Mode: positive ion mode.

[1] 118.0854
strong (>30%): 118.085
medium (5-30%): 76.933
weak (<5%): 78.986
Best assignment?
Composition C5H12NO2+; not identified further. This scan alone may not settle the call. RT = 599 s

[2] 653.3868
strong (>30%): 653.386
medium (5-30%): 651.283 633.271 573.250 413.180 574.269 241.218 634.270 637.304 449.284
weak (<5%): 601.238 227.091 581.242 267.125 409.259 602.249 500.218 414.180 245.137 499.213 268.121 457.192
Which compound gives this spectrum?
Composition C33H58NaO11+; not identified further. This scan alone may not settle the call. RT = 600 s

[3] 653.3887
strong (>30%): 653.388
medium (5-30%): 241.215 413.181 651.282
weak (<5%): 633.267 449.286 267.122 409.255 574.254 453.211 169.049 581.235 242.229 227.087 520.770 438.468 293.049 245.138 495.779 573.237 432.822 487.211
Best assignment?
Ion C33H58NaO11+, likely [M+Na]+ of C33H58O11; structure open. This scan alone may not settle the call. (p = 0.85). RT = 601 s.
Peaks:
169.049 C8H9O4+
241.215 C15H29O2+
245.138 C12H21O5+
453.211 C21H34NaO9+
487.211 C21H36NaO11+
653.388 C33H58NaO11+ (precursor)

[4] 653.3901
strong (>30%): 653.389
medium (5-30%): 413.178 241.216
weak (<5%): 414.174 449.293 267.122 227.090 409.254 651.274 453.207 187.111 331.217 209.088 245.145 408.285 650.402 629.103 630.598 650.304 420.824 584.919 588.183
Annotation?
Ion C33H58NaO11+, likely [M+Na]+ of C33H58O11; structure open. This scan alone may not settle the call. (p = 0.85). RT = 602 s.
Peaks:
241.216 C15H29O2+
409.254 C21H38NaO6+
449.293 C26H41O6+
453.207 C21H34NaO9+
653.389 C33H58NaO11+ (precursor)

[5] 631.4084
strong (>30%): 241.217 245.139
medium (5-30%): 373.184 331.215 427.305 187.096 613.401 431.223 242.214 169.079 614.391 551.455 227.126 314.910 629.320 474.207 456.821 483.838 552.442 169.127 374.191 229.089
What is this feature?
Ion C33H59O11+, likely [M+H]+ of C33H58O11; structure open. This ion alone may not settle the call. (p = 0.83). RT = 603 s.
Peaks:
187.096 C9H15O4+
227.126 C12H19O4+
241.217 C15H29O2+
245.139 C12H21O5+
373.184 C18H29O8+
427.305 C24H43O6+
431.223 C21H35O9+

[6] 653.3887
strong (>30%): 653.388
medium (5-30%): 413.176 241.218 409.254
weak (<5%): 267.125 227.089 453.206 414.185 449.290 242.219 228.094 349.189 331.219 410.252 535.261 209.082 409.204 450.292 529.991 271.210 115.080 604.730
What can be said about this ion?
Ion C33H58NaO11+, likely [M+Na]+ of C33H58O11; structure open. (p = 0.86). RT = 604 s.
Peaks:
209.082 C11H13O4+
241.218 C15H29O2+
267.125 C14H19O5+
409.254 C21H38NaO6+
413.176 C18H30NaO9+
453.206 C21H34NaO9+
653.388 C33H58NaO11+ (precursor)

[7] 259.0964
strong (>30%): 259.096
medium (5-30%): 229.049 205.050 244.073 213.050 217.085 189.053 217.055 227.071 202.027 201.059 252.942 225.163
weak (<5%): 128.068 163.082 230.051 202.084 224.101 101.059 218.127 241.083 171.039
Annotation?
Composition C15H15O4+; not identified further. RT = 606 s

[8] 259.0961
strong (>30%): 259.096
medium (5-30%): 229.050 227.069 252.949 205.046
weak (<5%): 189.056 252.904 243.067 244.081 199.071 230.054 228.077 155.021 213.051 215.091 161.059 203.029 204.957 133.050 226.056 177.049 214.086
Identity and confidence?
Composition C15H15O4+; not identified further. RT = 607 s

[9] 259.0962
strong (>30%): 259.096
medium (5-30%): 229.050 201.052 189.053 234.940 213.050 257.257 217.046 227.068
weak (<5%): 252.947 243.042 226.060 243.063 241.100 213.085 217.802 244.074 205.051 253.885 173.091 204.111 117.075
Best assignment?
Composition C15H15O4+; not identified further. RT = 608 s

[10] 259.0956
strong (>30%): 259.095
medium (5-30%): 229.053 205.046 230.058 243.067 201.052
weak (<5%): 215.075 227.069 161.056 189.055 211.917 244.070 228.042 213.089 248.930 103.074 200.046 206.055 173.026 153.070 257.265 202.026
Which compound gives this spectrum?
Ion C15H15O4+, likely [M+H]+ of C15H14O4; structure open. RT = 609 s

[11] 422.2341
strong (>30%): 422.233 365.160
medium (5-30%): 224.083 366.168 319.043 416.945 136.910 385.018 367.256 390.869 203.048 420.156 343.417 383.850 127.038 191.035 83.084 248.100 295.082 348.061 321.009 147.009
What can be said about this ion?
Tentative formulas, best first: C26H32NO4+ (38% of fragment height). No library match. RT = 611 s

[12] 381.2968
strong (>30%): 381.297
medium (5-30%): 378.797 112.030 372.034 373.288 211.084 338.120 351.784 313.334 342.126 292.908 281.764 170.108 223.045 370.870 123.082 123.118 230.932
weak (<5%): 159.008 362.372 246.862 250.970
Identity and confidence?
Tentative composition C23H41O4+. This scan alone may not settle the call. RT = 615 s

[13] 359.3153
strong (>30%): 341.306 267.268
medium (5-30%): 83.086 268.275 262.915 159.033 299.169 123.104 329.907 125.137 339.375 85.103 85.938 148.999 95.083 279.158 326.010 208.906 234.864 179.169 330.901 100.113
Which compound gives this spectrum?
A weak lead: MG 18:0, C21H42O4, [M+H]+. Much of the strong signal is not assigned to this ion. RT = 616 s

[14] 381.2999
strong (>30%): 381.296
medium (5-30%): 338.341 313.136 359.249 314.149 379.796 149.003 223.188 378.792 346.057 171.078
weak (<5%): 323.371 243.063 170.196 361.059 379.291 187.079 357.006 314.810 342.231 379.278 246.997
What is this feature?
Composition C21H42NaO4+; not identified further. This ion alone may not settle the call. RT = 622 s

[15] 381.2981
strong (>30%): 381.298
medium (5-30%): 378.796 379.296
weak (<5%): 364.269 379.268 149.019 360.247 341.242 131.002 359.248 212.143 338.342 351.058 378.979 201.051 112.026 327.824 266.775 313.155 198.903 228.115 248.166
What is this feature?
Tentative composition C21H42NaO4+. This ion alone may not settle the call. RT = 622 s

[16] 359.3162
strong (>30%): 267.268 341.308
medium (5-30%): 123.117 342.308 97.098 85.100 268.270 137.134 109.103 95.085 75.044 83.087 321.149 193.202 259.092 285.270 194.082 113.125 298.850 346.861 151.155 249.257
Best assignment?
A weak lead: MG 18:0, C21H42O4, [M+H]+. This scan alone may not settle the call. (p = 0.54). RT = 623 s.
Peaks:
75.044 C3H7O2+
83.087 C6H11+
85.100 C6H13+
95.085 C7H11+
123.117 C9H15+
137.134 C10H17+
249.257 C18H33+
267.268 C18H35O+

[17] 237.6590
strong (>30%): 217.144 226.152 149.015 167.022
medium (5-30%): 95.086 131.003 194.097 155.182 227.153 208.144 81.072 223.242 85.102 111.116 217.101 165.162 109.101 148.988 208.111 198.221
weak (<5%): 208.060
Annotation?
Formula: undetermined. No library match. RT = 624 s

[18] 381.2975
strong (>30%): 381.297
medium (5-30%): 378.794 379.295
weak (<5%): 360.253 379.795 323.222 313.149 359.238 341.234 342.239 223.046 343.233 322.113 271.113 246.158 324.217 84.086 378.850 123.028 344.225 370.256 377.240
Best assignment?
Composition C21H42NaO4+; not identified further. This ion alone may not settle the call. RT = 625 s

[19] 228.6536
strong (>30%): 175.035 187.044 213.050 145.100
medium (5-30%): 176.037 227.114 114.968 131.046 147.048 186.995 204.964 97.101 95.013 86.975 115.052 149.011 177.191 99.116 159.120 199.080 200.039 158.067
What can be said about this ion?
Formula: undetermined. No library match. RT = 626 s

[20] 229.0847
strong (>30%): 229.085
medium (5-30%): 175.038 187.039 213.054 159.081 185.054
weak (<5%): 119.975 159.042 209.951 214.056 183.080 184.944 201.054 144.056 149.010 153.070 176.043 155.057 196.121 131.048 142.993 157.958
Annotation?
Ion C14H13O3+, likely [M+H]+ of C14H12O3; structure open. (p = 0.74). RT = 627 s.
Candidates, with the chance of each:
angenomalin, C=C(C)C1Cc2c(ccc3ccc(=O)oc23)O1 as [M+H]+: 0.13
Marmesin, CC(C)(O)C1Cc2cc3ccc(=O)oc3cc2O1 as [M+H-H2O]+: 0.07
other: 0.80
Peaks:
131.048 C9H7O+
153.070 C12H9+
159.081 C11H11O+
175.038 C10H7O3+
183.080 C13H11O+
187.039 C11H7O3+
201.054 C12H9O3+
213.054 C13H9O3+
229.085 C14H13O3+ (precursor)

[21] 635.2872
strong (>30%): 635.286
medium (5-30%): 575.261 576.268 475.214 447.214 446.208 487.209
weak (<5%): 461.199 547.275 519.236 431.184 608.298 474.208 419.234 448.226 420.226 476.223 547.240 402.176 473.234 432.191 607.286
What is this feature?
Ion C37H39N4O6+, likely [M+H]+ of C37H38N4O6; structure open. This scan alone may not settle the call. (p = 0.85). RT = 628 s.
Peaks:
420.226 C25H30N3O3+
432.191 C25H26N3O4+
473.234 C31H29N4O+
474.208 C32H28NO3+
476.223 C32H30NO3+
575.261 C35H35N4O4+
607.286 C36H39N4O5+
635.286 C37H39N4O6+ (precursor)

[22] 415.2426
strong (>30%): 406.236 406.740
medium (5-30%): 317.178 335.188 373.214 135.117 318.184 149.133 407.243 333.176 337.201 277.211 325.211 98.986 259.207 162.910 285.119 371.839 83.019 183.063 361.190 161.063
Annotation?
Small ions: 149.133 C11H17+, 135.117 C10H15+. Formula: undetermined. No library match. RT = 630 s

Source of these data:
Organism or sample type: Citrus sinensis
Mass spectrometer: maXis 4G
Preparation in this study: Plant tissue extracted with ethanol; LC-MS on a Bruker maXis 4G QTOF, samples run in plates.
This injection: genotype: rootstock: 897 (Cleo x Flying Dragon Trifoliate); health: Survivor; strain: Ruby Red; hlb disease rating: 2.5; material: Leaf
Project: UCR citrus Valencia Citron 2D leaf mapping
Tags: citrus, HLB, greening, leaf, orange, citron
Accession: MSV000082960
